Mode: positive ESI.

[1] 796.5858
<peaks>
162.956 / 1
184.073 / 24 [C5H15NO4P+]
198.088 / 2 [C6H17NO4P+]
579.538 / 1
580.538 / 10
613.463 / 1
737.455 / 9
779.559 / 2 [C45H80O8P+ (loss of NH3)]
794.024 / 1
796.585 / 100 [C45H83NO8P+ (precursor)]
</peaks>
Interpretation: Tentative composition C45H83NO8P+. tR 6.4 min.

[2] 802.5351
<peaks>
146.982 / 1 [C2H5NaO4P+]
597.488 / 2
619.471 / 18
743.465 / 18 [C41H69NaO8P+ (loss of C3H9N)]
799.953 / 1
802.539 / 100 [C44H78NNaO8P+ (precursor)]
</peaks>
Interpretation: Likely the lipid PC 36:5 (C44H78NO8P, [M+Na]+). tR 6.0 min.

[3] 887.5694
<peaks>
184.072 / 15
341.304 / 13 [C21H41O3+]
627.535 / 100 [C41H71O4+]
704.577 / 18
887.566 / 37 [C47H84O13P+ (precursor)]
</peaks>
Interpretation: Tentatively the lipid PI 38:4 (C47H83O13P, [M+H]+). tR 5.9 min.

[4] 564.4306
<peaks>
102.985 / 5 [C3H3O2S+]
120.995 / 47 [C3H5O3S+]
167.177 / 6
175.009 / 3
193.016 / 31 [C6H9O5S+]
211.026 / 12 [C6H11O6S+]
289.184 / 32 [C15H29O3S+]
361.206 / 24
379.215 / 27 [C18H35O6S+]
547.404 / 100 [C30H59O6S+ (loss of NH3)]
564.431 / 75 [C30H62NO6S+ (precursor)]
</peaks>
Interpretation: [M+NH4]+ of C30H58O6S; a weak lead is Propanoic acid, 3,3'-sulfonylbis-, didodecyl ester, CCCCCCCCCCCCOC(=O)CCS(=O)(=O)CCC(=O)OCCCCCCCCCCCC or something close to it. tR 5.9 min.
Candidates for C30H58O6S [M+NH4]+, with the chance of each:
- Propanoic acid, 3,3'-sulfonylbis-, didodecyl ester, CCCCCCCCCCCCOC(=O)CCS(=O)(=O)CCC(=O)OCCCCCCCCCCCC (61%)
- none of these (39%)

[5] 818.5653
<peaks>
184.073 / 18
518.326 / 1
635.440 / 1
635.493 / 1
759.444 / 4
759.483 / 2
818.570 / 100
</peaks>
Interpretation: Tentative composition C45H82NNaO8P+. Class: Glycerophospholipids. tR 6.1 min.

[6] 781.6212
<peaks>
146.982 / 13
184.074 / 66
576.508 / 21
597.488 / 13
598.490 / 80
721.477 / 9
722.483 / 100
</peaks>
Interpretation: The ion is C45H86N2O6P+. tR 6.4 min.

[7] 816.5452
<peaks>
86.097 / 1 [C5H12N+]
124.999 / 1
146.982 / 1 [C2H5NaO4P+]
184.073 / 10
611.507 / 1
633.485 / 12
729.586 / 1
745.473 / 1 [C41H71NaO8P+ (loss of C4H9N)]
746.482 / 1
756.552 / 1
757.476 / 11 [C42H71NaO8P+ (loss of C3H9N)]
758.558 / 1
769.488 / 1
782.569 / 2
786.553 / 1
798.634 / 1
804.555 / 3
805.559 / 1
816.553 / 100 [C45H80NNaO8P+ (precursor)]
</peaks>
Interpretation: C45H80NNaO8P+; most likely C45H80NO8P as [M+Na]+. No structure assigned. Class: Glycerophospholipids. tR 6.1 min.

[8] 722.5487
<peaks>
86.096 / 1 [C5H12N+]
184.073 / 4 [C5H15NO4P+]
264.268 / 1 [C18H34N+]
280.263 / 2 [C18H34NO+]
346.014 / 1
371.261 / 1
462.799 / 2
502.496 / 8 [C34H64NO+]
503.501 / 1
520.511 / 8 [C34H66NO2+]
521.513 / 1
652.432 / 1
652.446 / 1
656.430 / 1
663.985 / 1
682.444 / 3
683.446 / 1
693.010 / 8
693.513 / 4
697.497 / 1
720.213 / 2
722.549 / 100 [C42H77NO6P+ (precursor)]
</peaks>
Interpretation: Likely the lipid PC O-34:4 (C42H78NO7P, [M+H-H2O]+). This scan alone may not settle the call. tR 5.9 min.

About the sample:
Run type: pooled QC
Data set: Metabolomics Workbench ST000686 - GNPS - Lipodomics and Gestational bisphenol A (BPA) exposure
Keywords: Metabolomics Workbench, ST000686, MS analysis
